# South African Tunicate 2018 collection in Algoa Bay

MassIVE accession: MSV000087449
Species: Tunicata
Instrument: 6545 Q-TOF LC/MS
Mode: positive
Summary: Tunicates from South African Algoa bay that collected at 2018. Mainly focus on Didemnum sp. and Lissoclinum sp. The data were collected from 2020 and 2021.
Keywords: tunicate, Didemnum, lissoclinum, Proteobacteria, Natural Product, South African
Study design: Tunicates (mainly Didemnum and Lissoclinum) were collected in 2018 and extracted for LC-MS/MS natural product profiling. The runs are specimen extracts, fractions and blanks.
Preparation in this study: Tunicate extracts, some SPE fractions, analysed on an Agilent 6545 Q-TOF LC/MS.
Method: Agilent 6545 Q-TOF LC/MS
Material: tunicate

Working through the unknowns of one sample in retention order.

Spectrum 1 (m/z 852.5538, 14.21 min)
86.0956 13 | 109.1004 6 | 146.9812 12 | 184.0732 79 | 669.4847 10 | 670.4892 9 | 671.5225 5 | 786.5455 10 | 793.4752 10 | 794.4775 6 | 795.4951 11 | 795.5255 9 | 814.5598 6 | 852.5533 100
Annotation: A weak lead: PC 42:10;O, C50H80NO9P, [M+H-H2O]+.
Peak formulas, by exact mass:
86.0956 = C5H12N+
109.1004 = C8H13+
786.5455 = C46H77NO7P+ (C4H2O lost)
794.4775 = C46H69NO8P+ (C4H10 lost)
795.4951 = C47H72O8P+ (C3H7N lost)
852.5533 = C50H79NO8P+ precursor

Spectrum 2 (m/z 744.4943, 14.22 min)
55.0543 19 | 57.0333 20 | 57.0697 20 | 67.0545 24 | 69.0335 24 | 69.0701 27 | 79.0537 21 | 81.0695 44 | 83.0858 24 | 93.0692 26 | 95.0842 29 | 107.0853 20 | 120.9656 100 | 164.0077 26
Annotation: The ion is C41H72NNaO7P+. Class: Glycerophospholipids. This scan alone may not settle the call.
Peak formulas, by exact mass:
55.0543 = C4H7+
57.0333 = C3H5O+
57.0697 = C4H9+
67.0545 = C5H7+
69.0335 = C4H5O+
69.0701 = C5H9+
79.0537 = C6H7+
81.0695 = C6H9+
83.0858 = C6H11+
93.0692 = C7H9+
107.0853 = C8H11+
164.0077 = C2H8NNaO4P+

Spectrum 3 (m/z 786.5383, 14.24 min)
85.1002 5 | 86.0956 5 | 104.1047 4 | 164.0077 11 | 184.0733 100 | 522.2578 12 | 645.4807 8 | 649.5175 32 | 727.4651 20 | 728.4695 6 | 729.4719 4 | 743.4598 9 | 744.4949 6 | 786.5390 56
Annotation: Losses from the precursor: C3H9N to 727.4651. Low-mass fragments fit 86.0956 C5H12N+. No formula scored well. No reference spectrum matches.

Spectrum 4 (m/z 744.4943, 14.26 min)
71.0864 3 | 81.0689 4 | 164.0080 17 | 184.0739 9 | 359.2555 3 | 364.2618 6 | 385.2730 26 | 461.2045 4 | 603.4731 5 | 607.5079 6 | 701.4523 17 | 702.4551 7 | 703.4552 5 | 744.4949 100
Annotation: Best ion formula, uncertain: C41H72NNaO7P+. Class: Glycerophospholipids. This scan alone may not settle the call.
Peak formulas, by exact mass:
71.0864 = C5H11+
81.0689 = C6H9+
164.0080 = C2H8NNaO4P+
359.2555 = C21H36NaO3+
461.2045 = C23H35NaO6P+
607.5079 = C39H68NaO3+
701.4523 = C39H67NaO7P+ (C2H5N lost)
744.4949 = C41H72NNaO7P+ precursor

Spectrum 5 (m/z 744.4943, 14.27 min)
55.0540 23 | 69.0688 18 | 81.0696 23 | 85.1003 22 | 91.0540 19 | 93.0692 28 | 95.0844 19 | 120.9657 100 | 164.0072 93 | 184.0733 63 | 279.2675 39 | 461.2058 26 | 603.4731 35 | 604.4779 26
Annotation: The ion is C41H72NNaO7P+. Class: Glycerophospholipids.
Peak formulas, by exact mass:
55.0540 = C4H7+
69.0688 = C5H9+
81.0696 = C6H9+
85.1003 = C6H13+
91.0540 = C7H7+
93.0692 = C7H9+
164.0072 = C6H5NaO4+•
279.2675 = C19H35O+
461.2058 = C23H35NaO6P+

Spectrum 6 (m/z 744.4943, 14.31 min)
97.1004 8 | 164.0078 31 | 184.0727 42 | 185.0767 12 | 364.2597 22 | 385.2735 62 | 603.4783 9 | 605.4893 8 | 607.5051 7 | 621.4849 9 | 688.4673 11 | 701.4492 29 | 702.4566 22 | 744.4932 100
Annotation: Best ion formula, uncertain: C41H72NNaO7P+. Class: Glycerophospholipids.
Peak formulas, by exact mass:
97.1004 = C7H13+
164.0078 = C2H8NNaO4P+
385.2735 = C25H37O3+
603.4783 = C37H66NO3P+•
607.5051 = C39H68NaO3+
701.4492 = C39H67NaO7P+ (C2H5N lost)
702.4566 = C39H68NaO7P+•
744.4932 = C41H72NNaO7P+ precursor

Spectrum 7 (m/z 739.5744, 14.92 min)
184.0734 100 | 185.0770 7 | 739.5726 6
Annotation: A weak lead: SM 37:4;O2, C42H79N2O6P, [M+H]+. This scan alone may not settle the call.

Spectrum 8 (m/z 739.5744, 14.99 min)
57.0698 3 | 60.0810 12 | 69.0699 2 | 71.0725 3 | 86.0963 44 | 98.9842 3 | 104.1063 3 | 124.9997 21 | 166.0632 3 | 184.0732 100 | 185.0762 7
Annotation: A weak lead: SM 37:4;O2, C42H79N2O6P, [M+H]+.
Peak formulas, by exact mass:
60.0810 = C3H10N+
86.0963 = C5H12N+
124.9997 = C2H6O4P+

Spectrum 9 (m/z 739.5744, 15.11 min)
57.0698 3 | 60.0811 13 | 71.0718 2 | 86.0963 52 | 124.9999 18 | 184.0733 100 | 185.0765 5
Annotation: A weak lead: SM 37:4;O2, C42H79N2O6P, [M+H]+.
Peak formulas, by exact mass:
60.0811 = C3H10N+
86.0963 = C5H12N+
124.9999 = C2H6O4P+

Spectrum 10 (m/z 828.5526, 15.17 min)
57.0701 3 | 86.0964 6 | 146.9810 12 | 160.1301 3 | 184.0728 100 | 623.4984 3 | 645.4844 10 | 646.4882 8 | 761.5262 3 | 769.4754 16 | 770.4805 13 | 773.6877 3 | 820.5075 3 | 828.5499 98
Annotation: Best ion formula, uncertain: C46H80NNaO8P+. Class: Glycerophospholipids.
Peak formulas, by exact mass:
86.0964 = C5H12N+
146.9810 = C2H5NaO4P+
769.4754 = C43H71NaO8P+ (C3H9N lost)
828.5499 = C46H80NNaO8P+ precursor

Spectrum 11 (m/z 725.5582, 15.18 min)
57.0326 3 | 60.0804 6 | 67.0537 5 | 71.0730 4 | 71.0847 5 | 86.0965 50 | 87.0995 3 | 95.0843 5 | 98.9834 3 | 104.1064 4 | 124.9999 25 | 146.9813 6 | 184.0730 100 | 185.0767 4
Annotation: Probably SM 36:4;O2, C41H77N2O6P, as [M+H]+.
Peak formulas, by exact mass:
60.0804 = C3H10N+
67.0537 = C5H7+
71.0847 = C5H11+
86.0965 = C5H12N+
124.9999 = C2H6O4P+

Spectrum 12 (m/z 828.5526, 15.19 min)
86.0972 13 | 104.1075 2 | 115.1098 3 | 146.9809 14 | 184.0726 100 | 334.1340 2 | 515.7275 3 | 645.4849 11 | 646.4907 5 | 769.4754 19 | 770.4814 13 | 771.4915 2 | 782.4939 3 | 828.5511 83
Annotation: Best ion formula, uncertain: C46H80NNaO8P+.
Peak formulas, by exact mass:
86.0972 = C5H12N+
146.9809 = C2H5NaO4P+
769.4754 = C43H71NaO8P+ (C3H9N lost)
770.4814 = C43H72NaO8P+•
828.5511 = C46H80NNaO8P+ precursor

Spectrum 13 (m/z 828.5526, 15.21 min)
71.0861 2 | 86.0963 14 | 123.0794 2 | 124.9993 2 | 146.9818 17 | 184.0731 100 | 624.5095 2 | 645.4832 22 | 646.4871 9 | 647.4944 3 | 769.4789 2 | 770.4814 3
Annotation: Best ion formula, uncertain: C46H80NNaO8P+. Class: Glycerophospholipids.
Peak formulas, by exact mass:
86.0963 = C5H12N+
146.9818 = C2H5NaO4P+

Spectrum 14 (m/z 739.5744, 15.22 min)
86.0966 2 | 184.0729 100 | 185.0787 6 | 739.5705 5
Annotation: A weak lead: SM 37:4;O2, C42H79N2O6P, [M+H]+. This scan alone may not settle the call.

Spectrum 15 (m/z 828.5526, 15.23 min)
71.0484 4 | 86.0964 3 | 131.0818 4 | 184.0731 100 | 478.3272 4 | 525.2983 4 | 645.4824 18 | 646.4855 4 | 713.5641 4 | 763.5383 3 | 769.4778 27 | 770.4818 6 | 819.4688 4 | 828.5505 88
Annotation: Best ion formula, uncertain: C46H80NNaO8P+. Class: Glycerophospholipids.
Peak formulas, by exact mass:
525.2983 = C28H46O7P+
769.4778 = C43H71NaO8P+ (C3H9N lost)
828.5505 = C46H80NNaO8P+ precursor

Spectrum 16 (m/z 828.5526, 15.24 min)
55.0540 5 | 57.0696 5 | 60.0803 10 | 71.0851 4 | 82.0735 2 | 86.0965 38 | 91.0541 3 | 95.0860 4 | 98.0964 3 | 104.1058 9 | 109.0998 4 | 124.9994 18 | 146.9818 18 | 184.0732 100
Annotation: Best ion formula, uncertain: C46H80NNaO8P+.
Peak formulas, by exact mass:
55.0540 = C4H7+
57.0696 = C4H9+
60.0803 = C3H10N+
86.0965 = C5H12N+
95.0860 = C7H11+
146.9818 = C2H5NaO4P+

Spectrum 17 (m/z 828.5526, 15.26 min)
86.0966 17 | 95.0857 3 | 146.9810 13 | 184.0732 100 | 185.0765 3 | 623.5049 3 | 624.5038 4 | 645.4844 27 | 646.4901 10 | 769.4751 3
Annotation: Best ion formula, uncertain: C46H80NNaO8P+.
Peak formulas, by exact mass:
86.0966 = C5H12N+
146.9810 = C2H5NaO4P+

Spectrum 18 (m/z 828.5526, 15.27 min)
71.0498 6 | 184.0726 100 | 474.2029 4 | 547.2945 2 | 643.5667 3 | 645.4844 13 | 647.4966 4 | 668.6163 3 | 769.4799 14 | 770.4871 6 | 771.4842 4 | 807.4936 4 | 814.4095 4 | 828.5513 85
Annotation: C48H79NO8P+; most likely C48H78NO8P as [M+H]+. No structure assigned. Class: Glycerophospholipids.
Peak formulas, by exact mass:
71.0498 = C4H7O+
769.4799 = C45H70O8P+ (C3H9N lost)
828.5513 = C48H79NO8P+ precursor

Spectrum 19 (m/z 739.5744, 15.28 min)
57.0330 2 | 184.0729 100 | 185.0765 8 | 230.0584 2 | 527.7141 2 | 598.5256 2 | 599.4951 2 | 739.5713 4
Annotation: Formula candidates: C42H80N2O6P+ 0.25. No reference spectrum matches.

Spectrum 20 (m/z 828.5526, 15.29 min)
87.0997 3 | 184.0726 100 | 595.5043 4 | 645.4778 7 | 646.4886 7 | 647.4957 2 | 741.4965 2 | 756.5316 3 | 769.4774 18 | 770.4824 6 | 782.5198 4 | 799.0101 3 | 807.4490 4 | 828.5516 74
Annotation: Best ion formula, uncertain: C46H80NNaO8P+.
Peak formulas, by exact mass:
769.4774 = C43H71NaO8P+ (C3H9N lost)
828.5516 = C46H80NNaO8P+ precursor

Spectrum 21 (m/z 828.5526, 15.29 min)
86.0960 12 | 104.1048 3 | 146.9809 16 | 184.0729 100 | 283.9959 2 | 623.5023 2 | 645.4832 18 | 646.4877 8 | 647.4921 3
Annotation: Best ion formula, uncertain: C46H80NNaO8P+. Class: Glycerophospholipids.
Peak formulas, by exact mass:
86.0960 = C5H12N+
146.9809 = C2H5NaO4P+

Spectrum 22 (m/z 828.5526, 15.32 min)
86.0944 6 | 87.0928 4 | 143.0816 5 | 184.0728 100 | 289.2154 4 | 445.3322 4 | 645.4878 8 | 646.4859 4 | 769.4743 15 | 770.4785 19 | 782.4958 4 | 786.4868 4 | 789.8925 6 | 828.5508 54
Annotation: Best ion formula, uncertain: C48H79NO8P+. Class: Glycerophospholipids.
Peak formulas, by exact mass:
289.2154 = C19H29O2+
445.3322 = C28H45O4+
770.4785 = C44H69NO8P+ (C4H10 lost)
828.5508 = C48H79NO8P+ precursor

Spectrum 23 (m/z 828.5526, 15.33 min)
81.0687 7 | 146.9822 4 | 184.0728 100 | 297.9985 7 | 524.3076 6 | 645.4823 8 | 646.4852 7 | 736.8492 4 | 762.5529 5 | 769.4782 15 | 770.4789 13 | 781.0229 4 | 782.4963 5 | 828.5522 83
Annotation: Best ion formula, uncertain: C46H80NNaO8P+.
Peak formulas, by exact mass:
146.9822 = C2H5NaO4P+
769.4782 = C43H71NaO8P+ (C3H9N lost)
828.5522 = C46H80NNaO8P+ precursor

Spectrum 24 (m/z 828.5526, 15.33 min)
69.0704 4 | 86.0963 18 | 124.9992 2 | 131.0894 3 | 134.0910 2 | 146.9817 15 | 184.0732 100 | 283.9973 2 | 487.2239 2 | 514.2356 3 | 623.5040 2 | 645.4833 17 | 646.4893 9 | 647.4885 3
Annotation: Best ion formula, uncertain: C46H80NNaO8P+. Class: Glycerophospholipids.
Peak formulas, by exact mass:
86.0963 = C5H12N+
146.9817 = C2H5NaO4P+

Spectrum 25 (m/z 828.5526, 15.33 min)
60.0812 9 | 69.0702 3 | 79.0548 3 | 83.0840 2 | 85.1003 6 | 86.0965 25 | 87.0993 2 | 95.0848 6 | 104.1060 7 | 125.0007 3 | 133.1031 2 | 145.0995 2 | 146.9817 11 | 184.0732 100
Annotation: Best ion formula, uncertain: C46H80NNaO8P+. Class: Glycerophospholipids.
Peak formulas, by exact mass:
60.0812 = C3H10N+
85.1003 = C6H13+
86.0965 = C5H12N+
95.0848 = C7H11+
104.1060 = C5H14NO+
146.9817 = C2H5NaO4P+

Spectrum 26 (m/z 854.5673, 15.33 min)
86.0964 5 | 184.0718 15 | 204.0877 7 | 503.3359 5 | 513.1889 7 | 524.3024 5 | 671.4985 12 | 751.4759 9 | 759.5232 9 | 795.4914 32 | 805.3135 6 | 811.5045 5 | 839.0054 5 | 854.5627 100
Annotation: Probably PC 40:7, C48H82NO8P, as [M+Na]+.
Peak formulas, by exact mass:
86.0964 = C5H12N+
759.5232 = C44H74NO7P+•
795.4914 = C45H73NaO8P+ (C3H9N lost)
854.5627 = C48H82NNaO8P+ precursor

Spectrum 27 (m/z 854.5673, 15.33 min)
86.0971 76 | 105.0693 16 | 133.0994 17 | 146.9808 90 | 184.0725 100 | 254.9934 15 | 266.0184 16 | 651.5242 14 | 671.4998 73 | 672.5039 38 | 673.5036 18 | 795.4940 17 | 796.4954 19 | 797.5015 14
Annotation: Best ion formula, uncertain: C48H82NNaO8P+. Class: Glycerophospholipids.
Peak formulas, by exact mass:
86.0971 = C5H12N+
105.0693 = C8H9+
146.9808 = C2H5NaO4P+
266.0184 = C9H10NNaO5P+
795.4940 = C45H73NaO8P+ (C3H9N lost)

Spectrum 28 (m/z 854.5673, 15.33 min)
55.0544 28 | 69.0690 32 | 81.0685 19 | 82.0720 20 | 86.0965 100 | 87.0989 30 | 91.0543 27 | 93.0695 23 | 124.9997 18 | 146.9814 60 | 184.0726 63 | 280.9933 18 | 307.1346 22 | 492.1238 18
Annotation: A weak lead: PC 40:7, C48H82NO8P, [M+Na]+.
Peak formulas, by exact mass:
55.0544 = C4H7+
69.0690 = C5H9+
86.0965 = C5H12N+
91.0543 = C7H7+
93.0695 = C7H9+
146.9814 = C2H5NaO4P+

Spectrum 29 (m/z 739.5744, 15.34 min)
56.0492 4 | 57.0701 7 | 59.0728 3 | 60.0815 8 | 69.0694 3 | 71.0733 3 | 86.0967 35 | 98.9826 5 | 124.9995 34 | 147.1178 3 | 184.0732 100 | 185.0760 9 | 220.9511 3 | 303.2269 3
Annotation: A weak lead: SM 37:4;O2, C42H79N2O6P, [M+H]+.
Peak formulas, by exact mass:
56.0492 = C3H6N+
57.0701 = C4H9+
60.0815 = C3H10N+
86.0967 = C5H12N+
124.9995 = C2H6O4P+
